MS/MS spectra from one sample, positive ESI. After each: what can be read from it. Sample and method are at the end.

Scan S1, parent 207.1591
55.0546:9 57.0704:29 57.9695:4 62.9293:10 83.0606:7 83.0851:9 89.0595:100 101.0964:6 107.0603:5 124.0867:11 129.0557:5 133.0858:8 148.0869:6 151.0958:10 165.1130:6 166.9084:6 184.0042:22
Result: By mass alone: 148.0869 C8H10N3+, 133.0858 C6H13O3+, 124.0867 C6H10N3+, 107.0603 C6H7N2+, 101.0964 C6H13O+, 89.0595 C4H9O2+, 83.0606 C4H7N2+, 57.0704 C4H9+. Formula: undetermined. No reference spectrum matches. Elutes at 11.7 min.

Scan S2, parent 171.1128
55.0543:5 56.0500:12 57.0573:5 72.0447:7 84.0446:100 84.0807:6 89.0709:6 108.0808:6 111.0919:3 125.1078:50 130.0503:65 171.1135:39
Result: By mass alone: 125.1078 C7H13N2+, 108.0808 C7H10N+, 89.0709 C3H9N2O+, 84.0807 C5H10N+, 84.0446 C4H6NO+, 72.0447 C3H6NO+, 56.0500 C3H6N+. Formula: undetermined. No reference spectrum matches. Elutes at 12.4 min.

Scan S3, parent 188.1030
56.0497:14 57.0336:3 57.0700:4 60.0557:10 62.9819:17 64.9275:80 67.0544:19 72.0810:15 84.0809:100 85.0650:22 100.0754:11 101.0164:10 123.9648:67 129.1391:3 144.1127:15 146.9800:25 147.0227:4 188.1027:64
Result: By mass alone: 144.1127 C6H14N3O+, 100.0754 C5H10NO+, 85.0650 C5H9O+, 84.0809 C5H10N+, 72.0810 C4H10N+, 67.0544 C5H7+, 56.0497 C3H6N+. Formula: undetermined. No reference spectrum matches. Elutes at 11.7 min.

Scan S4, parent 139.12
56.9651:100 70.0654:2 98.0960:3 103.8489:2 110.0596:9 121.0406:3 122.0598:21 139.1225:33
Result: Formula: undetermined. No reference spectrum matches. Elutes at 12.8 min.

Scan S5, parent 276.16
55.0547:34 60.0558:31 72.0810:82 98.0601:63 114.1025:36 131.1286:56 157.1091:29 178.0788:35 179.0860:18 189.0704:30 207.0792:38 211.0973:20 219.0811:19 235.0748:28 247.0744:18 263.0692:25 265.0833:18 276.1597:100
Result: By mass alone: 114.1025 C5H12N3+, 98.0601 C5H8NO+, 72.0810 C4H10N+, 55.0547 C4H7+. Formula: undetermined. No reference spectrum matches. Elutes at 11.5 min.

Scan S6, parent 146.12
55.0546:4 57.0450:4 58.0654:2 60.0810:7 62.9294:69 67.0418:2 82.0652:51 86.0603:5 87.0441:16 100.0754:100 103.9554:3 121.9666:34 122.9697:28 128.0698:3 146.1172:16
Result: Formula: undetermined. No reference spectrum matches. Elutes at 11.3 min.

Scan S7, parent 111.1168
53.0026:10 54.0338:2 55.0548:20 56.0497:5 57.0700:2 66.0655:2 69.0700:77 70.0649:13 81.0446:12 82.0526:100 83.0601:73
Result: By mass alone: 69.0700 C5H9+, 55.0548 C4H7+. Formula: undetermined. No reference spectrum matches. Elutes at 12.3 min.

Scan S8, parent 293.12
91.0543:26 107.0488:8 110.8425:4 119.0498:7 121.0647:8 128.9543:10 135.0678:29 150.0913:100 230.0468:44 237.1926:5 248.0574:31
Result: By mass alone: 121.0647 C8H9O+, 107.0488 C7H7O+, 91.0543 C7H7+. Formula: undetermined. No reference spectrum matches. Elutes at 12.4 min.

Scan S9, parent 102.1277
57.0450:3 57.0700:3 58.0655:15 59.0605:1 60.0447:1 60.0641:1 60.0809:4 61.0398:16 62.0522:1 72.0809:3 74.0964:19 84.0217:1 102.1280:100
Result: By mass alone: 74.0964 C4H12N+, 72.0809 C4H10N+, 60.0809 C3H10N+, 58.0655 C3H8N+, 57.0700 C4H9+. Formula: undetermined. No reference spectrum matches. Elutes at 12.5 min.

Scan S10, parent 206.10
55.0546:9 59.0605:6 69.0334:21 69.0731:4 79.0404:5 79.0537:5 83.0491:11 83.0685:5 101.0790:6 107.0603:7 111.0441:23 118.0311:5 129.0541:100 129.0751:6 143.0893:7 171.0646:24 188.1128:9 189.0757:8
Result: By mass alone: 107.0603 C6H7N2+, 59.0605 C2H7N2+, 55.0546 C4H7+. Formula: undetermined. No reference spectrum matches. Elutes at 11.5 min.

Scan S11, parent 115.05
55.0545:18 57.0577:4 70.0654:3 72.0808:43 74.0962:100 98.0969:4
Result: Formula: undetermined. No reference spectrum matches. Elutes at 12.1 min.

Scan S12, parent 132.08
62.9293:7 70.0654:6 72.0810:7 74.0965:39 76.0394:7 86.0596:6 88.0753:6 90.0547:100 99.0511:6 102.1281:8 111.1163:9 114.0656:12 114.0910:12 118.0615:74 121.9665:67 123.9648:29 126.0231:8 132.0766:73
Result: By mass alone: 70.0654 C4H8N+. Formula: undetermined. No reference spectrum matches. Elutes at 12.9 min.

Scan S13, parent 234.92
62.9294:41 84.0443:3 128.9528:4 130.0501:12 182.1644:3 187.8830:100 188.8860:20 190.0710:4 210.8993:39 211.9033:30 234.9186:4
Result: Likely inorganic or metal-containing ion. Confidence 0.80. Elutes at 11.7 min.

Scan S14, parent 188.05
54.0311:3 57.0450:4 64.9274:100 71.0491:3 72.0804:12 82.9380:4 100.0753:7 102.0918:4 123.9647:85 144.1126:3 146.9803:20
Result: By mass alone: 100.0753 C5H10NO+, 72.0804 C4H10N+. Formula: undetermined. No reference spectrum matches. Elutes at 11.1 min.

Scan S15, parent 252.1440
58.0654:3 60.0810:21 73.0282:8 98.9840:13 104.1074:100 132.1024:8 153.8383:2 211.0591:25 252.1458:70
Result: By mass alone: 132.1024 C6H14NO2+, 104.1074 C5H14NO+, 73.0282 C3H5O2+, 60.0810 C3H10N+. Formula: undetermined. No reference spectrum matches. Elutes at 11.4 min.

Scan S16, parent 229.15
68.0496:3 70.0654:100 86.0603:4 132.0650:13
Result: By mass alone: 70.0654 C4H8N+. Formula: undetermined. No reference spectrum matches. Elutes at 11.2 min.

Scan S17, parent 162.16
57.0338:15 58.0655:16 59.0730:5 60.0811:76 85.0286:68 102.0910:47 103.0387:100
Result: By mass alone: 102.0910 C5H12NO+, 60.0811 C3H10N+, 58.0655 C3H8N+. Formula: undetermined. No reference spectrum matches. Elutes at 11.1 min.

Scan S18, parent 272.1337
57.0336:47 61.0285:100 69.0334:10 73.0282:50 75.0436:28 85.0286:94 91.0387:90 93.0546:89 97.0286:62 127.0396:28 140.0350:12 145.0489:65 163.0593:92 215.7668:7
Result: By mass alone: 127.0396 C6H7O3+, 97.0286 C5H5O2+, 93.0546 C3H9O3+, 91.0387 C3H7O3+, 75.0436 C3H7O2+, 69.0334 C4H5O+, 61.0285 C2H5O2+, 57.0336 C3H5O+. Formula: undetermined. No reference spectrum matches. Elutes at 11.5 min.

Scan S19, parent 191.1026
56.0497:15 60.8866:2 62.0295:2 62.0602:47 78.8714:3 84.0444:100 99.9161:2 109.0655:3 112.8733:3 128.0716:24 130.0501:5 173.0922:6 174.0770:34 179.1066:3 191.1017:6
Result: By mass alone: 173.0922 C7H13N2O3+, 84.0444 C4H6NO+, 62.0602 C2H8NO+, 56.0497 C3H6N+. Formula: undetermined. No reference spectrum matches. Elutes at 11.6 min.

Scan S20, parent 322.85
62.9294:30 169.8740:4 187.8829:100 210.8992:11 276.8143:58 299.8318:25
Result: Likely inorganic or metal-containing ion. Confidence 0.80. Elutes at 12.0 min.

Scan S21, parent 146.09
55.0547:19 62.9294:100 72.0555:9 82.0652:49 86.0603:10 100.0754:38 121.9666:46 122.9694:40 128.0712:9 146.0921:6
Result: By mass alone: 72.0555 C2H6N3+. Formula: undetermined. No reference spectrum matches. Elutes at 11.9 min.

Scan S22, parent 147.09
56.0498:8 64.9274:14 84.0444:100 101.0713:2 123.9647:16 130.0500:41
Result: By mass alone: 56.0498 C3H6N+. Formula: undetermined. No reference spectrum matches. Elutes at 12.4 min.

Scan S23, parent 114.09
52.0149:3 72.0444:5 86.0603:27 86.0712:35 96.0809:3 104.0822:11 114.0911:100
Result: By mass alone: 96.0809 C6H10N+, 86.0712 C3H8N3+, 86.0603 C4H8NO+, 72.0444 C3H6NO+. Formula: undetermined. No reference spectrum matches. Elutes at 12.4 min.

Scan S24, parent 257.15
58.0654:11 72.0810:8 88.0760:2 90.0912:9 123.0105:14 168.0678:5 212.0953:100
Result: By mass alone: 90.0912 C4H12NO+, 72.0810 C4H10N+, 58.0654 C3H8N+. Formula: undetermined. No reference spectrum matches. Elutes at 12.2 min.

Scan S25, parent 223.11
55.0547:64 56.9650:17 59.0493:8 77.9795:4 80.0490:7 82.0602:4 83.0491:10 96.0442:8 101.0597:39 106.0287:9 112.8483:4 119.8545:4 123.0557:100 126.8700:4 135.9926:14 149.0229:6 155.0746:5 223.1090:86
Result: By mass alone: 123.0557 C6H7N2O+, 101.0597 C5H9O2+, 83.0491 C5H7O+, 59.0493 C3H7O+, 55.0547 C4H7+. Formula: undetermined. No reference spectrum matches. Elutes at 11.7 min.

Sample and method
Organism: Homo sapiens
Instrument: Q Exactive
This injection: method: pHILIC, Q Exactive, positive mode MS/MS; clinical group: resistant hypertension patients; material: urine; smoking: NonSmoker; extract: chloroform/methanol/water (1:3:1)
Dataset: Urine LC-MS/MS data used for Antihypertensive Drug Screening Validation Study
